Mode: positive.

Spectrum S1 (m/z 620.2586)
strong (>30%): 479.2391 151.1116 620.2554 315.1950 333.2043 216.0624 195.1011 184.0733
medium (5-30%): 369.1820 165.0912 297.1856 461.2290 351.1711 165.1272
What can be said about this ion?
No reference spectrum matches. Ranked ion formulas (unconfirmed): C33H38N3O9+ (score 0.11, explains 100%). Precursor loses C2H8NO4P to 479.2391. Low-mass fragments fit 165.1272 C11H17O+, 165.0912 C10H13O2+, 151.1116 C10H15O+. It comes off at 11.9 min.

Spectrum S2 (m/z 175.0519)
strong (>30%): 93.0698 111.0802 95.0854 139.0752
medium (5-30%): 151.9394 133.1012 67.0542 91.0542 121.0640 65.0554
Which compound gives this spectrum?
Likely formula C8H11ClO2 ([M+H]+, ion C8H12ClO2+). It comes off at 11.9 min.
Candidates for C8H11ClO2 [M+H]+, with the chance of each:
  20% 3-(chloromethyl)-3,4,5-trimethylfuran-2-one, CC1=C(C)C(C)(CCl)C(=O)O1
  3% CC(Cl)CC=C1CCC(=O)O1 (in silico)
  77% something else
Assigned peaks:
  67.0542 C5H7+ (loss of C3H5ClO2)
  91.0542 C7H7+ (loss of CH5ClO2)
  93.0698 C7H9+ (loss of CH3ClO2)
  95.0854 C7H11+ (loss of CHClO2)
  111.0802 C7H11O+ (loss of CHClO)
  121.0640 C8H9O+ (loss of H3ClO)
  139.0752 C8H11O2+ (loss of HCl)

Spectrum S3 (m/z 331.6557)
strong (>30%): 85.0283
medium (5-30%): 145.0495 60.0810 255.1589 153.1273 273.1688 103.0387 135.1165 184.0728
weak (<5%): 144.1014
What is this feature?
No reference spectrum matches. Formula: undetermined. Low-mass fragments fit 103.0387 C4H7O3+, 85.0283 C4H5O2+, 60.0810 C3H10N+. Often a marker: 85.0283 (the acylcarnitine marker); isomers are possible. It comes off at 11.9 min.

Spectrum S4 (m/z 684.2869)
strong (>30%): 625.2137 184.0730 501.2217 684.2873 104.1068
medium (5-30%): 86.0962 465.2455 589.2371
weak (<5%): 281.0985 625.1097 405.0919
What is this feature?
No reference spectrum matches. Ranked ion formulas (unconfirmed): C36H43N3NaO9+ (score 0.21, explains 89%). Precursor loses C3H9N to 625.2137. Low-mass fragments fit 104.1068 C5H14NO+, 86.0962 C5H12N+. Often a marker: 104.1068 (choline); isomers are possible. It comes off at 12.0 min.

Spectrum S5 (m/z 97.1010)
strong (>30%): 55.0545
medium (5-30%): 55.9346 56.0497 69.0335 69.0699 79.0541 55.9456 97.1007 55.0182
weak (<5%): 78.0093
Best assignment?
Ion formula C7H13+; adduct and structure open. This scan alone may not settle the call. It comes off at 12.1 min.
Assigned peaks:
  55.0545 C4H7+ (loss of C3H6)
  69.0699 C5H9+ (loss of C2H4)
  97.1007 C7H13+ (precursor)

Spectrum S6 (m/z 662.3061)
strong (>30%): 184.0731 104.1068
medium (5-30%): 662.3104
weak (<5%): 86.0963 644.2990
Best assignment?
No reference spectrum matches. Ranked ion formulas (unconfirmed): C34H49NO10P+ (score 0.85, explains 91%); C39H45NNaO7+ (score 0.11, explains 91%). Under C34H49NO10P+: main product ions: 184.0731 C5H15NO4P+, 104.1068 C5H14NO+, 86.0963 C5H12N+. It comes off at 12.1 min.

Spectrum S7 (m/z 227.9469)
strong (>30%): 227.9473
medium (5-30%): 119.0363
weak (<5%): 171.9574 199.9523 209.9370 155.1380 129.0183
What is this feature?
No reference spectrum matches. Formula: undetermined. Precursor loses CO to 199.9523. It comes off at 12.6 min.

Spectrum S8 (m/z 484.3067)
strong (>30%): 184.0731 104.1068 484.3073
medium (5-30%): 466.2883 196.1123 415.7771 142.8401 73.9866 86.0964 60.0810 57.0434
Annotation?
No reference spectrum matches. Ranked ion formulas (unconfirmed): C26H46NO5S+ (score 0.27, explains 71%). Low-mass fragments fit 104.1068 C5H14NO+, 86.0964 C5H12N+, 60.0810 C3H10N+. Often a marker: 104.1068 (choline); isomers are possible. It comes off at 12.6 min.

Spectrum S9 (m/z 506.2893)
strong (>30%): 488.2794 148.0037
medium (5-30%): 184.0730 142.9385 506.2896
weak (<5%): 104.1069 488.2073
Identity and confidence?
[M+Na]+ of C26H45NO5S; a weak lead is Taurolithocholic acid, CC(CCC(=O)NCCS(=O)(=O)O)C1CCC2C3CCC4CC(O)CCC4(C)C3CCC12C or something close to it. Likely class: Steroids and steroid derivatives. It comes off at 13.1 min.
Candidates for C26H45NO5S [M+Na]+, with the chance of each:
  39% Taurolithocholic acid, CC(CCC(=O)NCCS(=O)(=O)O)C1CCC2C3CCC4CC(O)CCC4(C)C3CCC12C
  14% CC(CCC(=O)NCCS(=O)(=O)O)C1CCC2C3C(O)CC4CCCCC4(C)C3CCC12C
  4% CC(CCC(=O)NCCS(=O)(=O)O)C1CCC2C3CCC4CC(O)CCC4(C)C3CC(C)C12
  3% CC(CCC(=O)NCCS(=O)(=O)O)C1CCC2C3CCC4CCCCC4(C)C3CC(O)C12C (in silico)
  40% something else
Assigned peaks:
  104.1069 C5H14NO+
  184.0730 C10H11NNaO+
  488.2794 C26H43NNaO4S+ (loss of H2O)
  506.2896 C26H45NNaO5S+ (precursor)

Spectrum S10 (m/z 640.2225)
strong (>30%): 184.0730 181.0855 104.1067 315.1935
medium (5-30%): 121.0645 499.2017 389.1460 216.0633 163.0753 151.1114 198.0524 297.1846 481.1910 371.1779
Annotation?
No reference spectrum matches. Formula: undetermined. Low-mass fragments fit 151.1114 C10H15O+, 121.0645 C8H9O+, 104.1067 C5H14NO+. Often a marker: 104.1067 (choline); isomers are possible. It comes off at 13.2 min.

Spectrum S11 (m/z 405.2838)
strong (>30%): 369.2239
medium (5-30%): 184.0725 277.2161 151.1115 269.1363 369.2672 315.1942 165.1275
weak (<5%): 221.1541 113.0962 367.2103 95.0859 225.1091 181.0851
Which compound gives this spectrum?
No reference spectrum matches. Formula: undetermined. Low-mass fragments fit 165.1275 C11H17O+, 151.1115 C10H15O+. It comes off at 13.2 min.

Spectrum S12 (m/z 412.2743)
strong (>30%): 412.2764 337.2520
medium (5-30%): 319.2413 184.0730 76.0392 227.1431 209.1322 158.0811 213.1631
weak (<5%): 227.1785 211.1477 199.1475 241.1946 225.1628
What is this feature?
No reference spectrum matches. Formula: undetermined. Low-mass fragments fit 158.0811 C7H12NO3+, 76.0392 C2H6NO2+. It comes off at 13.3 min.

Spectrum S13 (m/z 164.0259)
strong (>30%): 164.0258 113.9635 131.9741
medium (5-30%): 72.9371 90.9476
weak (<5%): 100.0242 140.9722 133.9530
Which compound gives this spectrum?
Reads as inorganic or metal-containing ion. It comes off at 13.3 min.

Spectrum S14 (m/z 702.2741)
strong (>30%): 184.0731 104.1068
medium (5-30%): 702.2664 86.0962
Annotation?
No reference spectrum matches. Formula: undetermined. Low-mass fragments fit 104.1068 C5H14NO+, 86.0962 C5H12N+. Often a marker: 104.1068 (choline); isomers are possible. It comes off at 13.4 min.

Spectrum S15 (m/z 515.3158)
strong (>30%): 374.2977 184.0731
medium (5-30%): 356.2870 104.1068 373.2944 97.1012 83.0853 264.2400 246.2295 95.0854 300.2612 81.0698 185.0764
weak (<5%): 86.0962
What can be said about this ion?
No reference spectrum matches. Formula: undetermined. Precursor loses C2H8NO4P to 374.2977. Low-mass fragments fit 104.1068 C5H14NO+, 97.1012 C7H13+, 95.0854 C7H11+, 83.0853 C6H11+, 81.0698 C6H9+. Often a marker: 104.1068 (choline); isomers are possible. It comes off at 13.4 min.

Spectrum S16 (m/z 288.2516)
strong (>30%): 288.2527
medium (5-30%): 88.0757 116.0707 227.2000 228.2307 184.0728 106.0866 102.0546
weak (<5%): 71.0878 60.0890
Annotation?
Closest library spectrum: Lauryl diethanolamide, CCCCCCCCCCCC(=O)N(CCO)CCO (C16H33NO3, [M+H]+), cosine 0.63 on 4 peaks; too weak to name it. Ranked ion formulas (unconfirmed): C16H34NO3+ (score 0.36, explains 66%). Precursor loses C2H4O2 to 228.2307. Low-mass fragments fit 116.0707 C5H10NO2+, 102.0546 C4H8NO2+, 88.0757 C4H10NO+. It comes off at 13.5 min.

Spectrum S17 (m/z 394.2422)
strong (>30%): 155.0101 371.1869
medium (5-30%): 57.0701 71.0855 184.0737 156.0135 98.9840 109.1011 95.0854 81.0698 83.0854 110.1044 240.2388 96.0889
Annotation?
Tentative composition C19H38O6P+. The selected precursor is its M+1 isotope peak. It comes off at 13.5 min.

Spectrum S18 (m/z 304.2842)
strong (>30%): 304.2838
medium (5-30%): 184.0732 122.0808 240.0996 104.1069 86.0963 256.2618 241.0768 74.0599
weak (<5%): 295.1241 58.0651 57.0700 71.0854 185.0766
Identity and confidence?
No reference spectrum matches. Formula: undetermined. Low-mass fragments fit 122.0808 C4H12NO3+, 104.1069 C5H14NO+, 86.0963 C5H12N+, 74.0599 C3H8NO+, 71.0854 C5H11+, 58.0651 C3H8N+, 57.0700 C4H9+. Often a marker: 104.1069 (choline); isomers are possible. It comes off at 13.5 min.

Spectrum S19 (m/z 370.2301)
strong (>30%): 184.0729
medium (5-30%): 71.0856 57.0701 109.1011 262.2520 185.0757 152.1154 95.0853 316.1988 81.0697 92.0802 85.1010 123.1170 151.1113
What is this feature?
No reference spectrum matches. Formula: undetermined. Low-mass fragments fit 151.1113 C10H15O+, 123.1170 C9H15+, 109.1011 C8H13+, 95.0853 C7H11+, 85.1010 C6H13+, 81.0697 C6H9+, 71.0856 C5H11+, 57.0701 C4H9+. It comes off at 13.5 min.

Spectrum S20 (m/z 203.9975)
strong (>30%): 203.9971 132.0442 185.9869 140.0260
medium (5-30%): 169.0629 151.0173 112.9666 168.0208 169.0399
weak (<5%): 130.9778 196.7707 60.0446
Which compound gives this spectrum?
Tentative composition C8H8Cl2NO+. It comes off at 13.5 min.

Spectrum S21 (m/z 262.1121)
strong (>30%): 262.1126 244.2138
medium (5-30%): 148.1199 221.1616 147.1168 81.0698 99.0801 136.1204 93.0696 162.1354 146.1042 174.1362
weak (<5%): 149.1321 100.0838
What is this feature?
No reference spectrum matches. Formula: undetermined. Low-mass fragments fit 147.1168 C11H15+, 99.0801 C6H11O+, 93.0696 C7H9+, 81.0698 C6H9+. It comes off at 13.5 min.

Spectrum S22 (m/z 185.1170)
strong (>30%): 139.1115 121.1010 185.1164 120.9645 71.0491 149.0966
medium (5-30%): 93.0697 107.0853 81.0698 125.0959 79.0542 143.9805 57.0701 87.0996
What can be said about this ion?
Likely formula C10H16O3 ([M+H]+, ion C10H17O3+). It comes off at 13.6 min.
Assigned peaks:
  57.0701 C4H9+ (loss of C6H8O3)
  71.0491 C4H7O+ (loss of C6H10O2)
  79.0542 C6H7+ (loss of C4H10O3)
  81.0698 C6H9+ (loss of C4H8O3)
  93.0697 C7H9+ (loss of C3H8O3)
  107.0853 C8H11+ (loss of C2H6O3)
  121.1010 C9H13+ (loss of CH2O2 + H2O)
  125.0959 C8H13O+ (loss of C2H4O2)
  139.1115 C9H15O+ (loss of CH2O2)
  149.0966 C10H13O+ (loss of 2 H2O)
  185.1164 C10H17O3+ (precursor)

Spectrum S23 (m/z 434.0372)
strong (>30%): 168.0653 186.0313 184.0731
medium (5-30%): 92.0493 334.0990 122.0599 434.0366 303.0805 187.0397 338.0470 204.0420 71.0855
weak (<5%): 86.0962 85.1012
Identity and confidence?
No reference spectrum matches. Ranked ion formulas (unconfirmed): C21H18Cl2NO3S+ (score 0.20, explains 95%). Low-mass fragments fit 168.0653 C8H10NO3+, 122.0599 C7H8NO+, 92.0493 C6H6N+, 71.0855 C5H11+. It comes off at 13.6 min.

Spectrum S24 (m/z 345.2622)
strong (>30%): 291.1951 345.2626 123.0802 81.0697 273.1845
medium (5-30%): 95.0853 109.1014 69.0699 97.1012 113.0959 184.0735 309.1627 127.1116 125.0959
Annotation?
Tentative composition C19H37O5+. It comes off at 13.7 min.
Assigned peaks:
  69.0699 C5H9+
  81.0697 C6H9+
  95.0853 C7H11+
  97.1012 C7H13+
  109.1014 C8H13+
  113.0959 C7H13O+
  123.0802 C8H11O+
  125.0959 C8H13O+
  127.1116 C8H15O+
  345.2626 C19H37O5+ (precursor)

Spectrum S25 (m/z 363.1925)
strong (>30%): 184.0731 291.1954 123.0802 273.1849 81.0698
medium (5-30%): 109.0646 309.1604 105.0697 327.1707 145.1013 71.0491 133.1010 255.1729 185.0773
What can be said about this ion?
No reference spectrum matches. Ranked ion formulas (unconfirmed): C19H32KO4+ (score 0.14, explains 92%). Precursor loses 2 H2O to 327.1707, 3 H2O to 309.1604. Low-mass fragments fit 145.1013 C11H13+, 133.1010 C10H13+, 123.0802 C8H11O+, 109.0646 C7H9O+, 105.0697 C8H9+, 81.0698 C6H9+, 71.0491 C4H7O+. It comes off at 13.7 min.

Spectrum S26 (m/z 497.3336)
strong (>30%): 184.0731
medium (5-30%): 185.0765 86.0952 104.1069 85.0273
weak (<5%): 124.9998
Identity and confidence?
Tentative composition C23H50N2O7P+. This ion alone may not settle the call. It comes off at 13.8 min.
Assigned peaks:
  104.1069 C5H14NO+
  184.0731 C5H15NO4P+

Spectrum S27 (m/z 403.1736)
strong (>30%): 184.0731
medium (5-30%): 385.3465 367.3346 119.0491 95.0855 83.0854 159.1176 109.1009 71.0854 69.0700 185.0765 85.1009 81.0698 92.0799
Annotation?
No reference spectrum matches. Formula: undetermined. Low-mass fragments fit 109.1009 C8H13+, 95.0855 C7H11+, 85.1009 C6H13+, 83.0854 C6H11+, 81.0698 C6H9+, 71.0854 C5H11+, 69.0700 C5H9+. It comes off at 13.8 min.

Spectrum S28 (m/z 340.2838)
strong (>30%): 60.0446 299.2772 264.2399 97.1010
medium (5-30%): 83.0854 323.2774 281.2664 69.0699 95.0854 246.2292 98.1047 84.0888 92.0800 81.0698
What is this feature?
Likely formula C20H37NO3 ([M+H]+, ion C20H38NO3+). Some main peaks are unassigned, so the spectrum may be mixed. It comes off at 15.1 min.

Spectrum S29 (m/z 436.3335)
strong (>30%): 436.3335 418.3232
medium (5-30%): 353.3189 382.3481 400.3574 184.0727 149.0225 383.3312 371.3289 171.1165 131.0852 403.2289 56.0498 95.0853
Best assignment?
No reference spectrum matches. Formula: undetermined. Precursor loses H2O to 418.3232, HCl to 400.3574. Low-mass fragments fit 171.1165 C13H15+, 131.0852 C10H11+, 95.0853 C7H11+, 56.0498 C3H6N+. It comes off at 17.8 min.

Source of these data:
Sample origin: Homo sapiens
Method: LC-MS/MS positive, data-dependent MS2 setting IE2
Material: plasma
Title: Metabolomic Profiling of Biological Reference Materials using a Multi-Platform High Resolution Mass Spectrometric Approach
Keywords: Metabolomics, Biofluid
Repository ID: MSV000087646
